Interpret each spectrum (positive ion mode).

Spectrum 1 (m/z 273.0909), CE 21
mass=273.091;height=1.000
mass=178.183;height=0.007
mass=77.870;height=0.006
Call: Ion formula probably C19H13O2+. This scan alone may not settle the call. Eluted at 2.4 min.

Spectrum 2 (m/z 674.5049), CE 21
mass=674.505;height=1.000 [C33H72NO12+ (precursor)]
mass=117.091;height=0.279 [C6H13O2+]
mass=175.133;height=0.156 [C9H19O3+]
mass=657.478;height=0.084 [C33H69O12+ loss of NH3]
mass=203.086;height=0.076 [C16H11+]
mass=115.075;height=0.059 [C6H11O2+]
mass=233.175;height=0.044 [C12H25O4+]
mass=99.080;height=0.028 [C6H11O+]
mass=291.216;height=0.018 [C15H31O5+]
mass=376.880;height=0.016
mass=565.664;height=0.016
mass=264.812;height=0.014
Call: Tentatively PPG (11), CC(O)COC(C)COC(C)COC(C)COC(C)COC(C)COC(C)COC(C)COC(C)COC(C)COC(C)CO (C33H68O12, [M+NH4]+). Eluted at 2.4 min.
Candidates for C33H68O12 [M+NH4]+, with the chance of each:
  PPG (11), CC(O)COC(C)COC(C)COC(C)COC(C)COC(C)COC(C)COC(C)COC(C)COC(C)COC(C)CO (0.68)
  other (0.32)

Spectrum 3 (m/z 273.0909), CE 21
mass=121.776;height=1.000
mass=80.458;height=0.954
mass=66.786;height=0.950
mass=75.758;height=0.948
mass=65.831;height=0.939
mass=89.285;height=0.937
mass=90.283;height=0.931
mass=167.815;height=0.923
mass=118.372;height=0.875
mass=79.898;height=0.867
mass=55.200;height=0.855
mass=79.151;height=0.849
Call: Ion formula probably C19H13O2+. This scan alone may not settle the call. Much of the strong signal is not assigned to this ion. Eluted at 2.4 min.

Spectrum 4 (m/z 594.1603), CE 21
mass=577.134;height=1.000 [C30H25O12+ loss of NH3]
mass=594.160;height=0.499 [C30H28NO12+ (precursor)]
mass=578.138;height=0.036
mass=193.050;height=0.034
Call: Ion formula probably C30H28NO12+. Eluted at 2.4 min.

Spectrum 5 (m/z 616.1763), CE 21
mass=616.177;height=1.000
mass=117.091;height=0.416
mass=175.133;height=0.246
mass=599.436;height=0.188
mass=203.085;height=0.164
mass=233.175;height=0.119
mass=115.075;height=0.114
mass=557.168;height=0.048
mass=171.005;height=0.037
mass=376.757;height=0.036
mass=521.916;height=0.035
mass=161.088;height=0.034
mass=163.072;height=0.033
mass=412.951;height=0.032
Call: Unknown. The spectrum may be mixed. Eluted at 2.5 min.

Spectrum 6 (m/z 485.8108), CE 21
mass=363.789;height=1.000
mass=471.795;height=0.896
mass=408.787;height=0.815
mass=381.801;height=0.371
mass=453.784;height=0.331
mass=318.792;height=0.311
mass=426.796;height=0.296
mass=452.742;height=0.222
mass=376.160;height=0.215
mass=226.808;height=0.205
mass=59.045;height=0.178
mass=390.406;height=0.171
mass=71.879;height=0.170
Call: Likely inorganic or metal-containing ion. The spectrum may be mixed. Eluted at 2.5 min.

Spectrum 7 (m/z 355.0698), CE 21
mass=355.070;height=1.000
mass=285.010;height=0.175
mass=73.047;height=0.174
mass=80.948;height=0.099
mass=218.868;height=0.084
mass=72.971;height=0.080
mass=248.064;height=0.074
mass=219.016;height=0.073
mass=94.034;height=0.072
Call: Likely siloxane background ion. This scan alone may not settle the call. Eluted at 2.5 min.

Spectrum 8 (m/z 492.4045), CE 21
mass=102.128;height=1.000 [C6H16N+]
mass=492.406;height=0.091 [C30H54NO4+ (precursor)]
mass=476.839;height=0.072
mass=73.893;height=0.071
mass=244.044;height=0.067
Call: Ion formula probably C30H54NO4+. This scan alone may not settle the call. Eluted at 2.5 min.

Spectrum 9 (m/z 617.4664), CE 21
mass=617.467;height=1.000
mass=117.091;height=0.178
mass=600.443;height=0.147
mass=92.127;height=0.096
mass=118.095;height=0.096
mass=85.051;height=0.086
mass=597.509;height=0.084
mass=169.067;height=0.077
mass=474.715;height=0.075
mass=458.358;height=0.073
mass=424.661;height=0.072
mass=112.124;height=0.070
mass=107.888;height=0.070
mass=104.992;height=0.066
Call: The ion is C30H66NO11+. The selected precursor is its M+1 isotope peak. Eluted at 2.5 min.

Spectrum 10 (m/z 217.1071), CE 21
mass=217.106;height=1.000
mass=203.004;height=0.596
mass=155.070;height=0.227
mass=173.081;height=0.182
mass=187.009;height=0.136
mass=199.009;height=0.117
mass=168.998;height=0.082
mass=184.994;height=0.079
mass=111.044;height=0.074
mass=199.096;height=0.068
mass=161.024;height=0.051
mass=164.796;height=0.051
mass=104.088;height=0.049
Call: Ion formula probably C10H17O5+. This spectrum alone may not be enough to confirm it. The spectrum may be mixed. Eluted at 2.6 min.

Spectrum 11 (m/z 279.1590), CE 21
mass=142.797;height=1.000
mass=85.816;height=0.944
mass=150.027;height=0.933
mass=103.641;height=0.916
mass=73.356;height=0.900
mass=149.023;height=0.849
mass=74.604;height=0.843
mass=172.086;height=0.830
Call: Ion formula probably C16H23O4+. Much of the strong signal is not assigned to this ion. Eluted at 2.6 min.

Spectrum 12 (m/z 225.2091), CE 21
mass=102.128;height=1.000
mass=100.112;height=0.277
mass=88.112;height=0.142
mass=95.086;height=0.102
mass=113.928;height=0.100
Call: Not annotated. The spectrum may be mixed. Eluted at 2.6 min.

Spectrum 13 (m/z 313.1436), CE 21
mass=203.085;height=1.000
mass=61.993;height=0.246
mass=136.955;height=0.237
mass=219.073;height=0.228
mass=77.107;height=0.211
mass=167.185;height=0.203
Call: Ion formula probably C19H21O4+. This scan alone may not settle the call. Eluted at 2.6 min.

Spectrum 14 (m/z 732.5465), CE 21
mass=732.547;height=1.000 [C36H78NO13+ (precursor)]
mass=117.091;height=0.292 [C6H13O2+]
mass=203.085;height=0.195 [C16H11+]
mass=175.133;height=0.190 [C9H19O3+]
mass=233.175;height=0.064 [C12H25O4+]
mass=715.516;height=0.054
mass=115.075;height=0.045 [C6H11O2+]
mass=349.257;height=0.031
mass=157.122;height=0.031 [C9H17O2+]
mass=169.828;height=0.026
mass=161.123;height=0.023
Call: Tentatively PPG (12), CC(O)COC(C)COC(C)COC(C)COC(C)COC(C)COC(C)COC(C)COC(C)COC(C)COC(C)COC(C)CO (C36H74O13, [M+NH4]+). Eluted at 2.6 min.
Candidates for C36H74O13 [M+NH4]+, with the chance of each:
  PPG (12), CC(O)COC(C)COC(C)COC(C)COC(C)COC(C)COC(C)COC(C)COC(C)COC(C)COC(C)COC(C)CO (0.60)
  other (0.40)

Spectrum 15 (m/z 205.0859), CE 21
mass=149.023;height=1.000 [C8H5O3+ loss of C4H8]
mass=57.070;height=0.293 [C4H9+ loss of C8H4O3]
mass=144.856;height=0.190
mass=205.086;height=0.182 [C12H13O3+ (precursor)]
Call: The ion is C12H13O3+. Eluted at 2.6 min.
Candidates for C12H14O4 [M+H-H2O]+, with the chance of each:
  Monobutyl phthalate, CCCCOC(=O)c1ccccc1C(=O)O (0.30)
  other (0.70)

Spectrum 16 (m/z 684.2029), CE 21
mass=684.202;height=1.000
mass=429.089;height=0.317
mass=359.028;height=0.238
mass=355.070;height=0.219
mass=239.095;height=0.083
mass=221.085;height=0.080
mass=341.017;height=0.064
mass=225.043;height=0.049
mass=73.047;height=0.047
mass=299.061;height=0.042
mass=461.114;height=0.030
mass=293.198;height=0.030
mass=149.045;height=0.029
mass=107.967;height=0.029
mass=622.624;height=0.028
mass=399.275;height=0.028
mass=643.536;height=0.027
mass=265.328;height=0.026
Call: Likely siloxane background ion. Eluted at 2.6 min.

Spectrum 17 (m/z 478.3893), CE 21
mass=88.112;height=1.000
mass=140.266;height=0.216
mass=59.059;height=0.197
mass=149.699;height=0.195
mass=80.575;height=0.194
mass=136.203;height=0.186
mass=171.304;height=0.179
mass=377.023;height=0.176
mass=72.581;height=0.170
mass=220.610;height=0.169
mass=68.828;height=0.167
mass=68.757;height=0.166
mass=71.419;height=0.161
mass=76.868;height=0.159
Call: Ion formula probably C29H52NO4+. Much of the strong signal is not assigned to this ion. Eluted at 2.7 min.

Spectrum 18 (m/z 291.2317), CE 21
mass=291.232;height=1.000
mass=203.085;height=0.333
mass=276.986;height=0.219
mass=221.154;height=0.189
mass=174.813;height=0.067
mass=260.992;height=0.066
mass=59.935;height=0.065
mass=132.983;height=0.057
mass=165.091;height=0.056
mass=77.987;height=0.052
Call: Ion formula probably C19H31O2+. This scan alone may not settle the call. The spectrum may be mixed. Eluted at 2.7 min.

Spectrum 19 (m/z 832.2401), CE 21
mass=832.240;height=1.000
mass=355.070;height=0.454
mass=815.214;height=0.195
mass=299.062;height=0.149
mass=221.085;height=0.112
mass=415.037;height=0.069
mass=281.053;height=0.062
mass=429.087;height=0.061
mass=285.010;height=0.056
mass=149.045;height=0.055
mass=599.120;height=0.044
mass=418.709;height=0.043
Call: Precursor loses NH3 to 815.214. Eluted at 2.7 min.

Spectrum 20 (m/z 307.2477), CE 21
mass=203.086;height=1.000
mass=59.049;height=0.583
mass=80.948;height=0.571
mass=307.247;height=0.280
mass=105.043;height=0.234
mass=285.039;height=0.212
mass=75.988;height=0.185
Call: The ion is C16H35O5+. This scan alone may not settle the call. Much of the strong signal is not assigned to this ion. Eluted at 2.7 min.

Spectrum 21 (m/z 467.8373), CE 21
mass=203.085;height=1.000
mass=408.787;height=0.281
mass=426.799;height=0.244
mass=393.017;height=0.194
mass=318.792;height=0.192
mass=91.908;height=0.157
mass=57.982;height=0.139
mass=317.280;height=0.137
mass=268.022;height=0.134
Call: Likely inorganic or metal-containing ion. Eluted at 2.7 min.

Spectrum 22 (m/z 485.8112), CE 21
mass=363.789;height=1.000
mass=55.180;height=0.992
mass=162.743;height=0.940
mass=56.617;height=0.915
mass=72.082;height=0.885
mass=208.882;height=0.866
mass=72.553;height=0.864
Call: Likely inorganic or metal-containing ion. This scan alone may not settle the call. Eluted at 2.7 min.

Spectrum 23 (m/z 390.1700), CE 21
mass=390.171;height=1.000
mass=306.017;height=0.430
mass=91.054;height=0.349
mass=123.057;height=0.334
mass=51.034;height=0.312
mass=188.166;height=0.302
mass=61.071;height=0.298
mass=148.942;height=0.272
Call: Ion formula probably C24H24NO4+. This scan alone may not settle the call. Eluted at 2.7 min.

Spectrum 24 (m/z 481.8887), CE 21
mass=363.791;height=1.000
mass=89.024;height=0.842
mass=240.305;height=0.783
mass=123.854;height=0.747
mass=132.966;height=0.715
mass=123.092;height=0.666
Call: Likely inorganic or metal-containing ion. This scan alone may not settle the call. Eluted at 2.8 min.

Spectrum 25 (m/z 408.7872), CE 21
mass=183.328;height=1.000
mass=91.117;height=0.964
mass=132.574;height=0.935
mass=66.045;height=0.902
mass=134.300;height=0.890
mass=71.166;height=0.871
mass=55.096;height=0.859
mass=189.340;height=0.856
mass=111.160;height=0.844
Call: Likely inorganic or metal-containing ion. This scan alone may not settle the call. Eluted at 2.8 min.

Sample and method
Source: Homo sapiens; human cytomegalovirus
Instrument: Thermo Orbitrap Exploris 240
Material: cultured primary fibroblast cells
Method: positive mode, reversed phase C18
Treatment: HCMV infection with vehicle (water)
Strain: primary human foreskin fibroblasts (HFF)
Time: 72 hours post infection
Sample: dna synthesis inhibtor: H20 Time
Project: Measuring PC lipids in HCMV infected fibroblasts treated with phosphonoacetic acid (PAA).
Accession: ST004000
